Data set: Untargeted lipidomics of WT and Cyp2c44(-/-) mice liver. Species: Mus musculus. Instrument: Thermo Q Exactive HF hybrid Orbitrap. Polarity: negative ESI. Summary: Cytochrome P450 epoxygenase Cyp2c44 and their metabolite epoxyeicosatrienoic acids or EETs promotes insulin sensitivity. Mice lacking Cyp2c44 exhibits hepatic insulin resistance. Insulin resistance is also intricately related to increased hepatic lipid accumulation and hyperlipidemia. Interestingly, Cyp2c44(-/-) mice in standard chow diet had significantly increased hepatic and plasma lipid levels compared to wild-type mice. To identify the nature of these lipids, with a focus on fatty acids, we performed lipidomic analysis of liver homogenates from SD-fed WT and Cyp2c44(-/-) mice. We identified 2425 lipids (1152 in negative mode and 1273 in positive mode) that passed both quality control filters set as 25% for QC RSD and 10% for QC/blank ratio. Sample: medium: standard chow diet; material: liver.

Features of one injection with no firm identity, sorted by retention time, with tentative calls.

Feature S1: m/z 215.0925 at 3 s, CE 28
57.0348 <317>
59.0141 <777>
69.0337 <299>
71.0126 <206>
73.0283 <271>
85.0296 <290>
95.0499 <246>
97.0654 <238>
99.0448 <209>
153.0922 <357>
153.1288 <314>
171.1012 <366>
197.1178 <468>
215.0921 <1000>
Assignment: Neutral losses: C6H10O4 to 69.0337. Ion formula probably C10H15O5-. The spectrum may be mixed.

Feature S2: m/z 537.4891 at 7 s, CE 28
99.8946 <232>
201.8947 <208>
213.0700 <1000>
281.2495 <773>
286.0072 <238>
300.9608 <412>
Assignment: Ion formula probably C34H65O4-.

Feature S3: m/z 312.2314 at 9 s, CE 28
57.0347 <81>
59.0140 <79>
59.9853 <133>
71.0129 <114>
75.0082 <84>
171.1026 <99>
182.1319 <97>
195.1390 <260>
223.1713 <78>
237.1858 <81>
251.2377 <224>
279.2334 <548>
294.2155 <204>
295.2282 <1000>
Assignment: Low-mass fragments fit 59.0140 C2H3O2-, 57.0347 C3H5O-. No confident formula. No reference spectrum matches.

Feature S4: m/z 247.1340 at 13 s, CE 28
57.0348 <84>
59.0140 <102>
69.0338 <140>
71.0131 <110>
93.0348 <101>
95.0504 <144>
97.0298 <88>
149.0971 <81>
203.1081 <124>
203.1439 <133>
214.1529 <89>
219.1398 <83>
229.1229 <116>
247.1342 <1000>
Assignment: Neutral losses: H2O to 229.1229, CO to 219.1398, CO2 to 203.1439. Ion formula probably C15H19O3-. The spectrum may be mixed.

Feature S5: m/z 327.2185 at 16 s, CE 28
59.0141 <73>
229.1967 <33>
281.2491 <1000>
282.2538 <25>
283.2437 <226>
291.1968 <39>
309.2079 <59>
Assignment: Ion formula probably C18H31O5-. The call may need more than this one scan. Some main peaks are unassigned, so the spectrum may be mixed. The spectrum may be mixed.

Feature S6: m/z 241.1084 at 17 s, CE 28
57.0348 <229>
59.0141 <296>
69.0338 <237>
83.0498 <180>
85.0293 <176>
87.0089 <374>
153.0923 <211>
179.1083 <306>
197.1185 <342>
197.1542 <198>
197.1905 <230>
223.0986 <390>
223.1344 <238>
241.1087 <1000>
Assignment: Neutral losses: H2O to 223.0986, CO2 to 197.1185. Ion C12H17O5-, likely [M-H]- of C12H18O5; structure open. The spectrum may be mixed.

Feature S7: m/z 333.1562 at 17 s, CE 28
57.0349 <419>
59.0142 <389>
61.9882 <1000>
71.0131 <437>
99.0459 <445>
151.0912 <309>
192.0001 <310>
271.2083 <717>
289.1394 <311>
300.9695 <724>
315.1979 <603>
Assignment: Ion formula probably C15H25O8-. This ion alone may not settle the call. The spectrum may be mixed.

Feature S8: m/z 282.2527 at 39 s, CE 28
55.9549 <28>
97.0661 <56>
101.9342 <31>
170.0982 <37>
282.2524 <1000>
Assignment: Ion formula probably C18H33O2-. What was isolated is the M+1 isotope of that ion.

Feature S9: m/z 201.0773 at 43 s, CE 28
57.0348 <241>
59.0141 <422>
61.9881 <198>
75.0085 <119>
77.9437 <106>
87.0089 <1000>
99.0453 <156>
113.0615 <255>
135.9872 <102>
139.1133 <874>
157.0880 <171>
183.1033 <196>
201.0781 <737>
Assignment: Composition C9H13O5-; not identified further. A better scan would help confirm this. The spectrum may be mixed.

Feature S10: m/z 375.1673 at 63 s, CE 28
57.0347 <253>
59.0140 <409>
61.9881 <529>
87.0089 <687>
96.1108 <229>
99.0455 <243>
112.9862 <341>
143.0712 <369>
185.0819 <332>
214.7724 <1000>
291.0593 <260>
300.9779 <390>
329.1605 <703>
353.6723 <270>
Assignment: Ion formula probably C17H27O9-. A better scan would help confirm this. The spectrum may be mixed.

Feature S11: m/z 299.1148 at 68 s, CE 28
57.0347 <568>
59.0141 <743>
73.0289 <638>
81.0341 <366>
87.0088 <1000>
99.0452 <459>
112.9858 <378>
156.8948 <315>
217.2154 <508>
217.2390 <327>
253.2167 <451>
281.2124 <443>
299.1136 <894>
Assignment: Ion formula probably C14H19O7-. This ion alone may not settle the call. The spectrum may be mixed.

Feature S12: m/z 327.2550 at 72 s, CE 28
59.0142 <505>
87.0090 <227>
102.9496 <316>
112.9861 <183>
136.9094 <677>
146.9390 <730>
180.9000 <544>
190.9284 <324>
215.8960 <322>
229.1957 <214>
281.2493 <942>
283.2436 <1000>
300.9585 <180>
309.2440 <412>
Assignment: Neutral losses: H2O to 309.2440, CH2O2 to 281.2493. Composition C19H35O4-; not identified further. The spectrum may be mixed.

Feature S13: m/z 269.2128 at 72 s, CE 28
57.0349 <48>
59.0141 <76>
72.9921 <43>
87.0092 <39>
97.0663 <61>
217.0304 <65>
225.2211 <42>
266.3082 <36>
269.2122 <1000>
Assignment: Ion formula probably C16H29O3-. The spectrum may be mixed.

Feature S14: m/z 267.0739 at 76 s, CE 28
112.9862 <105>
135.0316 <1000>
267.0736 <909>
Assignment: Neutral losses: C5H8O4 to 135.0316. Ion formula probably C10H11N4O5-.

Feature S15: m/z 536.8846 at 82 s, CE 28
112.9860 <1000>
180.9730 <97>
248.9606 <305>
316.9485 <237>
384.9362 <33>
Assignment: Likely inorganic or metal-containing ion.

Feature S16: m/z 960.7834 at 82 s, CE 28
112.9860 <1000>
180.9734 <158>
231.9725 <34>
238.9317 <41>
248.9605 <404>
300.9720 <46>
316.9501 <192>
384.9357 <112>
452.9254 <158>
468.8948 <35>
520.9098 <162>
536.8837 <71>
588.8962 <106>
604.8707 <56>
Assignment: Likely salt cluster ion: C14H10O24F6Na9K2-.

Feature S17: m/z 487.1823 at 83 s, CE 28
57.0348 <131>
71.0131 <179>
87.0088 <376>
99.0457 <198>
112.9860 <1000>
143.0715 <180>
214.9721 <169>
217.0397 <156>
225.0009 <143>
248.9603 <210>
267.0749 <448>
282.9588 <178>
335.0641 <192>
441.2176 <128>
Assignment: Ion formula probably C22H31O12-. Some main peaks are unassigned, so the spectrum may be mixed.

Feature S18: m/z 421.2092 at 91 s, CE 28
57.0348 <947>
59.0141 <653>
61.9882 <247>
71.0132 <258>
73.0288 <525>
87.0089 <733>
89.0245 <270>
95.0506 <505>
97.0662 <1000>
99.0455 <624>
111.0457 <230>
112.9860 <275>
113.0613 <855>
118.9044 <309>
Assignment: Ion formula probably C19H33O10-. This ion alone may not settle the call. The spectrum may be mixed.

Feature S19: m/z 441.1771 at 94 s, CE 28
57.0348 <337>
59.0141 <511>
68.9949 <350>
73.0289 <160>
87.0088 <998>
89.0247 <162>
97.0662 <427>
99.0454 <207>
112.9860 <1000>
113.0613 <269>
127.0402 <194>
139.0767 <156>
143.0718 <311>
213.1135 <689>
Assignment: Ion formula probably C19H30NaO10-. This ion alone may not settle the call. The spectrum may be mixed.

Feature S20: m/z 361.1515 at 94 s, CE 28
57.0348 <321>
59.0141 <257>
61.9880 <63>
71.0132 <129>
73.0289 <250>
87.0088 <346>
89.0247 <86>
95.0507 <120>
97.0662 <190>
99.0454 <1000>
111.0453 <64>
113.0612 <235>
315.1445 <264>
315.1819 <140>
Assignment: Ion formula probably C16H25O9-.

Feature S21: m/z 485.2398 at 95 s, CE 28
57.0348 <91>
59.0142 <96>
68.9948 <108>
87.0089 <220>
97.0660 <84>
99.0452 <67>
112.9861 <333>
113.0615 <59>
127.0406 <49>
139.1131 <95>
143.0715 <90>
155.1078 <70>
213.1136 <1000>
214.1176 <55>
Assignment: Low-mass fragments fit 143.0715 C7H11O3-, 139.1131 C9H15O-, 87.0089 C3H3O3-, 59.0142 C2H3O2-, 57.0348 C3H5O-. No confident formula. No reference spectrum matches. The spectrum may be mixed.

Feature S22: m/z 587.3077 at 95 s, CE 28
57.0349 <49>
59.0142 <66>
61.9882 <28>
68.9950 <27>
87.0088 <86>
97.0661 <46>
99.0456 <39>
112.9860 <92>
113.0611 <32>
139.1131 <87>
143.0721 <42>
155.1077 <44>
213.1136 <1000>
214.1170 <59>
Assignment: Low-mass fragments fit 139.1131 C9H15O-, 87.0088 C3H3O3-, 59.0142 C2H3O2-. No confident formula. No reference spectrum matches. The spectrum may be mixed.

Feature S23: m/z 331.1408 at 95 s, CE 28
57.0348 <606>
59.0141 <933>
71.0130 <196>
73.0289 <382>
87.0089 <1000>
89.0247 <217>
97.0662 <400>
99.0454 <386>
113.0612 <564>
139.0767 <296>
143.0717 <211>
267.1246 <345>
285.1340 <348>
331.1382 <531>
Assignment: Neutral losses: CH2O2 + H2O to 267.1246. Ion formula probably C15H23O8-.

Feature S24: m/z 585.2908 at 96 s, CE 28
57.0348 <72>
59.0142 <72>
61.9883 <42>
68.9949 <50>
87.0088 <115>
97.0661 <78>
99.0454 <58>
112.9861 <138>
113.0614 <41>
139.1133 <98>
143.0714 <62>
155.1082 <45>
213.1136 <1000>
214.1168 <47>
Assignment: Low-mass fragments fit 139.1133 C9H15O-, 97.0661 C6H9O-, 87.0088 C3H3O3-, 59.0142 C2H3O2-, 57.0348 C3H5O-. No confident formula. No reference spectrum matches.

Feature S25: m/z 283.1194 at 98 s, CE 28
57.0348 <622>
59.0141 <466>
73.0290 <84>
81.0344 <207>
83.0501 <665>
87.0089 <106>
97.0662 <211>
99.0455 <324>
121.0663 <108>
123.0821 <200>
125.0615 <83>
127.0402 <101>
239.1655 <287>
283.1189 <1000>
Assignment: Neutral losses: C6H10O5 to 121.0663. Ion C14H19O6-, likely [M-H]- of C14H20O6; structure open.

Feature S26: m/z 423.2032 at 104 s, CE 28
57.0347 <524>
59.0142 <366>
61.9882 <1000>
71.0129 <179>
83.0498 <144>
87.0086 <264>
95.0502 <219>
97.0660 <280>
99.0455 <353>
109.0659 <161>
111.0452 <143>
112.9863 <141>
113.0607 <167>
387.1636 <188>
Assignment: Low-mass fragments fit 99.0455 C5H7O2-, 97.0660 C6H9O-, 87.0086 C3H3O3-, 59.0142 C2H3O2-, 57.0347 C3H5O-. No confident formula. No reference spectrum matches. The spectrum may be mixed.

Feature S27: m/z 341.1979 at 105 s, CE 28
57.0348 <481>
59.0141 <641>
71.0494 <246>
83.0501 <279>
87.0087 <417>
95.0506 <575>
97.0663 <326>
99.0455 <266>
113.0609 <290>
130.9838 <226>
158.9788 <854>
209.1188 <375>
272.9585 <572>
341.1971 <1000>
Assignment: Ion formula probably C18H29O6-. This ion alone may not settle the call. The spectrum may be mixed.

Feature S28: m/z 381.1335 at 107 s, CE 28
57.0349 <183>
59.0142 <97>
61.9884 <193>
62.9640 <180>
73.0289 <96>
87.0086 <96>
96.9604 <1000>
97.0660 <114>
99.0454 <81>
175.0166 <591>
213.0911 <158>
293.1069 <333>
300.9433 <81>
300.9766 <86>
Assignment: Ion formula probably C16H26ClO8-. This ion alone may not settle the call. The spectrum may be mixed.

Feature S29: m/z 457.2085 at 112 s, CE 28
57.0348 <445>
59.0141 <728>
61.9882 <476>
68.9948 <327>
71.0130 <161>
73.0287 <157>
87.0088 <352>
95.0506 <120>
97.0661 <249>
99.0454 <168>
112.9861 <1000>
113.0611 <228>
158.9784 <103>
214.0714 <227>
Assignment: Ion formula probably C22H33O10-. The spectrum may be mixed.
